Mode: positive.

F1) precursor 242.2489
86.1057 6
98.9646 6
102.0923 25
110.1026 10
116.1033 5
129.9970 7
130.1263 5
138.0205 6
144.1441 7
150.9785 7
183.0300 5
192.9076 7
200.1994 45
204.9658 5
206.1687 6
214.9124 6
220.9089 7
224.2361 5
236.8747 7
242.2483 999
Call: Composition C15H32NO+; not identified further. tR 318 s.

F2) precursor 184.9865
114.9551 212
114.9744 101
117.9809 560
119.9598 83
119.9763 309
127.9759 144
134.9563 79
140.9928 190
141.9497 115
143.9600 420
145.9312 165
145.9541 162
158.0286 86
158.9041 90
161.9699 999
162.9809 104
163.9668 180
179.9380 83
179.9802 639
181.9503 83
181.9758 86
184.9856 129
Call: Reads as inorganic or metal-containing ion. Confidence 0.80. tR 332 s.

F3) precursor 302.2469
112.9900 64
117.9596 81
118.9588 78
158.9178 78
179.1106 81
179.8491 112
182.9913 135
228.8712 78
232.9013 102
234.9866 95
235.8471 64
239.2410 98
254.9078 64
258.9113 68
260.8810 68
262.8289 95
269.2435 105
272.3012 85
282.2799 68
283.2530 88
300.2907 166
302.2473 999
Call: Composition C18H33NNaO+; not identified further. Another ion of the same compound would help confirm this. tR 335 s.

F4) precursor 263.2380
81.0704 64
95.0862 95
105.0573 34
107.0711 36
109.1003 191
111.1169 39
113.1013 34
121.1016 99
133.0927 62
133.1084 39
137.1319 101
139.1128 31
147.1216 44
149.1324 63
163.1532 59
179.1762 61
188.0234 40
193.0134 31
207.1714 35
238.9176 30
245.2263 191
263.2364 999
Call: A weak lead: FA 18:2, C18H32O2, [M+H-H2O]+. Confidence 0.58. tR 337 s.
Assigned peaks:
  m/z 81.0704 C6H9+
  m/z 95.0862 C7H11+
  m/z 109.1003 C8H13+
  m/z 111.1169 C8H15+
  m/z 121.1016 C9H13+
  m/z 137.1319 C10H17+
  m/z 139.1128 C9H15O+
  m/z 149.1324 C11H17+
  m/z 245.2263 C18H29+
  m/z 263.2364 C18H31O+ precursor

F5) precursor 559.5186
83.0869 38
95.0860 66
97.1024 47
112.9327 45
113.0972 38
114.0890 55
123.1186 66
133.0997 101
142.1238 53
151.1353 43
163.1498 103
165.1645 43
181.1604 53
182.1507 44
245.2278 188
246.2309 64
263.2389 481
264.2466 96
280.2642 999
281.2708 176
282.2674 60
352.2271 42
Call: A weak lead: FA 18:2 amide, C18H33NO, [2M+H]+. Another ion of the same compound would help confirm this. Confidence 0.62. tR 338 s.
Assigned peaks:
  m/z 95.0860 C7H11+
  m/z 97.1024 C7H13+
  m/z 142.1238 C8H16NO+
  m/z 163.1498 C12H19+
  m/z 165.1645 C12H21+
  m/z 181.1604 C12H21O+
  m/z 245.2278 C18H29+
  m/z 263.2389 C18H31O+
  m/z 280.2642 C18H34NO+

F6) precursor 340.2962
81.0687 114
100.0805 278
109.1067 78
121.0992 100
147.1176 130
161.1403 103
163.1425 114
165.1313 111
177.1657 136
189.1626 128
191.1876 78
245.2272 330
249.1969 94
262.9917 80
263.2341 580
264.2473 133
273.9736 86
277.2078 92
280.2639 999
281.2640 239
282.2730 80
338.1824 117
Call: Candidate ion formulas, none certain: C19H38N3O2+ (score 0.09, explains 41%). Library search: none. tR 339 s.

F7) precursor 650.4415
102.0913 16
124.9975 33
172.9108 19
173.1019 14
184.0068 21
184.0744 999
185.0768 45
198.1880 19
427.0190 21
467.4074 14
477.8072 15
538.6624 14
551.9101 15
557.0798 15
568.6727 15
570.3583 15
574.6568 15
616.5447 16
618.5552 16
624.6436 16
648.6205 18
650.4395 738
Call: A weak lead: PC 25:1;O, C33H64NO9P, [M+H]+. A better scan would help confirm this. Confidence 0.69. tR 346 s.
Assigned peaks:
  m/z 184.0744 C5H15NO4P+
  m/z 650.4395 C33H65NO9P+ precursor

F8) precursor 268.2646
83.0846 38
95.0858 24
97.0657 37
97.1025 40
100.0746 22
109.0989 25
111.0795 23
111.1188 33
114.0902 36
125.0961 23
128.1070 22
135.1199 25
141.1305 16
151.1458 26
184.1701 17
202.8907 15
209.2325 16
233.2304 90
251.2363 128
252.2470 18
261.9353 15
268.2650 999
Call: Likely the lipid FA 17:1 amide (C17H33NO, [M+H]+). Confidence 0.75. tR 349 s.
Assigned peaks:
  m/z 83.0846 C6H11+
  m/z 95.0858 C7H11+
  m/z 97.0657 C6H9O+
  m/z 97.1025 C7H13+
  m/z 100.0746 C5H10NO+
  m/z 111.0795 C7H11O+
  m/z 125.0961 C8H13O+
  m/z 128.1070 C7H14NO+
  m/z 184.1701 C11H22NO+
  m/z 251.2363 C17H31O+
  m/z 268.2650 C17H34NO+ precursor

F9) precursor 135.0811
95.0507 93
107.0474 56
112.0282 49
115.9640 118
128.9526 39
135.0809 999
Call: Best ion formula, uncertain: C9H11O+. A better scan would help confirm this. tR 351 s.

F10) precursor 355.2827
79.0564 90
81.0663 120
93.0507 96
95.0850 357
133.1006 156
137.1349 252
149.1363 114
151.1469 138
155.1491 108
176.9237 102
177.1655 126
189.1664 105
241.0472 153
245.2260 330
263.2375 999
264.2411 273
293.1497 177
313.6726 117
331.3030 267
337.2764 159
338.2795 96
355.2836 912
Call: Likely the lipid MG 18:2 (C21H38O4, [M+H]+). Confidence 0.80. tR 353 s.
Assigned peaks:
  m/z 95.0850 C7H11+
  m/z 133.1006 C10H13+
  m/z 177.1655 C13H21+
  m/z 245.2260 C18H29+
  m/z 263.2375 C18H31O+
  m/z 337.2764 C21H37O3+
  m/z 355.2836 C21H39O4+ precursor

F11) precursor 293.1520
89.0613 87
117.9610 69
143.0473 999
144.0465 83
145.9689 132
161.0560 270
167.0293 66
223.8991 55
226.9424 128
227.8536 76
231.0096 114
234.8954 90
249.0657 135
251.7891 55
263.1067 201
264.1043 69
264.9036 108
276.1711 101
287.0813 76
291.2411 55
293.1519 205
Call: Best ion formula, uncertain: C20H21O2+. May be an in-source fragment. Much of the strong signal is not assigned to this ion. tR 354 s.

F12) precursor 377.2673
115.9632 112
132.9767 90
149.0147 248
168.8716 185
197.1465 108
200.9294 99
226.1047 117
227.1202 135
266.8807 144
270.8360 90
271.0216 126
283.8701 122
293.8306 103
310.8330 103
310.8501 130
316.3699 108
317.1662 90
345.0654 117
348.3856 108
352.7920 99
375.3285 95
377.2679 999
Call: Best ion formula, uncertain: C23H37O4+. A better scan would help confirm this. Much of the strong signal is not assigned to this ion. tR 356 s.

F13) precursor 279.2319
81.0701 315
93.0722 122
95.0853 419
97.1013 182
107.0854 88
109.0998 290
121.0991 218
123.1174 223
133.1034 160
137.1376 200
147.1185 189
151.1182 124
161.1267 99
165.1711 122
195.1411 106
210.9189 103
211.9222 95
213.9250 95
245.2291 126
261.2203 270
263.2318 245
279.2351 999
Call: Composition C18H31O2+; not identified further. tR 360 s.

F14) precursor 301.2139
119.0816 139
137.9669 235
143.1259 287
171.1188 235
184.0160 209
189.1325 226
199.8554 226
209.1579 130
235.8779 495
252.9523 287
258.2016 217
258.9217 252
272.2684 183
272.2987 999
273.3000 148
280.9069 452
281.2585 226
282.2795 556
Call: Composition C18H30NaO2+; not identified further. Another ion of the same compound would help confirm this. tR 360 s.

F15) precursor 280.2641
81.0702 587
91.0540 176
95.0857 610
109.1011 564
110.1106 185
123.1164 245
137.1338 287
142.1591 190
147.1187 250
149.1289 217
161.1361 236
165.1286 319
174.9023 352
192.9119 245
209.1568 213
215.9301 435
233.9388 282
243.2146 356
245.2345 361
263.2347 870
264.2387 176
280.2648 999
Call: Composition C18H34NO+; not identified further. tR 361 s.

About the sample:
Organism: Mus musculus
MS platform: Bruker impact HD (Q-TOF)
Preparation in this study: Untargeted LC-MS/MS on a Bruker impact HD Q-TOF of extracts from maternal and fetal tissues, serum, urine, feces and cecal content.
Material: serum
Time: embryonic day 17.5
Study: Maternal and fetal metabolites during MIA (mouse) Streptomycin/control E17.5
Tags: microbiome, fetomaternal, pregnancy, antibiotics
